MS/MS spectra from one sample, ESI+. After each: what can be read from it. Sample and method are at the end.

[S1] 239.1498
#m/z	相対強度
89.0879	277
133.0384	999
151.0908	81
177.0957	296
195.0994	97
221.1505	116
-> The ion is C10H23O6+. A better scan would help confirm this. Some main peaks are unassigned, so the spectrum may be mixed. RT 147 s.

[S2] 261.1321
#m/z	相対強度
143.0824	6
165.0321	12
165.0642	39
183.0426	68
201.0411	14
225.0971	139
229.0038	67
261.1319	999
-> The ion is C10H22NaO6+. This ion alone may not settle the call. RT 150 s.

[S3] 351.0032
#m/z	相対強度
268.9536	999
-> Probably not a sample metabolite as such: salt cluster ion, C8H12O8Na5+. A better scan would help confirm this. Estimated probability 0.95. RT 154 s.

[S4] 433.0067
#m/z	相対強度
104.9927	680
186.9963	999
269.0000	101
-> Probably not a sample metabolite as such: salt cluster ion, C10H15O10Na6+. Estimated probability 0.87. RT 156 s.

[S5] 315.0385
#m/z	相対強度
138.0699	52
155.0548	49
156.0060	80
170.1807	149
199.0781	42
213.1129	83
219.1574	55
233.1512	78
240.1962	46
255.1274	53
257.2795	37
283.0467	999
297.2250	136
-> Tentative composition C7H18NaO8P2+. A better scan would help confirm this. RT 158 s.

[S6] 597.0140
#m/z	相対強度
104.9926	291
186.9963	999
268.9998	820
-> Probably not a sample metabolite as such: salt cluster ion, C14H21O14Na8+. Estimated probability 0.94. RT 158 s.

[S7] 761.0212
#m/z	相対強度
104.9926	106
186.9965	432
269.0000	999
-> Probably not a sample metabolite as such: salt cluster ion, C18H27O18Na10+. Estimated probability 0.85. RT 160 s.

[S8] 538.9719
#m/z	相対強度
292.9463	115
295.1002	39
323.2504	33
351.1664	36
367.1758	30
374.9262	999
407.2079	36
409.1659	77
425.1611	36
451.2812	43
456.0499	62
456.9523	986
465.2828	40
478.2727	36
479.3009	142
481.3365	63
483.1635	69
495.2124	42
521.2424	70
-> Reads as inorganic or metal-containing ion. A better scan would help confirm this. Estimated probability 0.78. RT 171 s.

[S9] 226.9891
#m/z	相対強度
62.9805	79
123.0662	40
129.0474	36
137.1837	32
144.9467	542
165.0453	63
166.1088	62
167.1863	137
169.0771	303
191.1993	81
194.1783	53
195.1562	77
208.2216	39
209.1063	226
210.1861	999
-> Probably not a sample metabolite as such: salt cluster ion, C4H7O5Na4+. A better scan would help confirm this. Estimated probability 0.94. RT 171 s.

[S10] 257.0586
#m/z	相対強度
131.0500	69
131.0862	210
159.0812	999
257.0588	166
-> Mass differences fit H3PO4 to 159.0812. Low-mass fragments fit 131.0862 C10H11+. Ranked ion formulas (unconfirmed): C11H14O5P+ (score 0.32, explains 95%); C12H14ClO4+ (score 0.12, explains 95%). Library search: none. RT 179 s.

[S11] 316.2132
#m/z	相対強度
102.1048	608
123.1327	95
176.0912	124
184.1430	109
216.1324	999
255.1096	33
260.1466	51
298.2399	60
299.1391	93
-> The ion is C16H30NO5+. A better scan would help confirm this. RT 186 s.

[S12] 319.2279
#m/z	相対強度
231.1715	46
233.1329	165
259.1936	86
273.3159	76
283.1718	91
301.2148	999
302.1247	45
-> Tentative composition C20H31O3+. RT 193 s.

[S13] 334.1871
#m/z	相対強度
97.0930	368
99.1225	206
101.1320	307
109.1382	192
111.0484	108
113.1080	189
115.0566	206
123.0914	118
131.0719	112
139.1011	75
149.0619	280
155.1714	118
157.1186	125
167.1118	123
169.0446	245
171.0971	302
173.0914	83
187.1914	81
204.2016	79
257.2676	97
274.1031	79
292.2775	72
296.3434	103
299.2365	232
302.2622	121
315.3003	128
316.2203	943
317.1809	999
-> Low-mass fragments fit 123.0914 C7H11N2+, 113.1080 C6H13N2+, 101.1320 C7H17+. No formula scored well. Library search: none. RT 198 s.

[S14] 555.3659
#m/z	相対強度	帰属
166.1519	40
216.0916	156
298.1684	708	C18H22N2O2+•
341.2211	192	C18H31NO5+•
423.3197	999
-> C29H51N2O8+; most likely C29H50N2O8 as [M+H]+. No structure assigned. A better scan would help confirm this. Estimated probability 0.82. RT 209 s.

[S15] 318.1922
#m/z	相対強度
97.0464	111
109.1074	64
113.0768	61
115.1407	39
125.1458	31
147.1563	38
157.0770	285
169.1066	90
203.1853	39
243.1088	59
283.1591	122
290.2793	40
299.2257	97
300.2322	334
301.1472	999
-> The ion is C15H28NO6+. A better scan would help confirm this. RT 213 s.

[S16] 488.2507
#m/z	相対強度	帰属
115.0395	38
123.1174	315	C9H15+
133.0867	40	C6H13O3+
159.0659	60	C7H11O4+
173.0453	30
176.0928	52	C7H14NO4+
216.1242	999	C10H18NO4+
217.0717	45	C9H13O6+
234.0983	59	C9H16NO6+
242.1400	40
274.1298	983	C12H20NO6+
300.1457	48	C14H22NO6+
488.2512	362	precursor
-> Tentative composition C23H38NO10+. Estimated probability 0.69. RT 214 s.

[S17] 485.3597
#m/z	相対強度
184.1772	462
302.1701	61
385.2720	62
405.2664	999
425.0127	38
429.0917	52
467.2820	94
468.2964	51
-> Tentative composition C26H49N2O6+. A better scan would help confirm this. Some main peaks are unassigned, so the spectrum may be mixed. RT 217 s.

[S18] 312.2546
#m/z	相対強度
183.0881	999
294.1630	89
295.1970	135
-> The ion is C18H34NO3+. A better scan would help confirm this. RT 218 s.

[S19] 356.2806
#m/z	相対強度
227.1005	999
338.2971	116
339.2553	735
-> The ion is C20H38NO4+. A better scan would help confirm this. Some main peaks are unassigned, so the spectrum may be mixed. RT 222 s.

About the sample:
Organism: Homo sapiens
Acquired on: LTQ Velos ETD
Clinical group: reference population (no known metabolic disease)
Material: cerebrospinal fluid
Method: lipidomics LC-MS/MS positive mode
Dataset: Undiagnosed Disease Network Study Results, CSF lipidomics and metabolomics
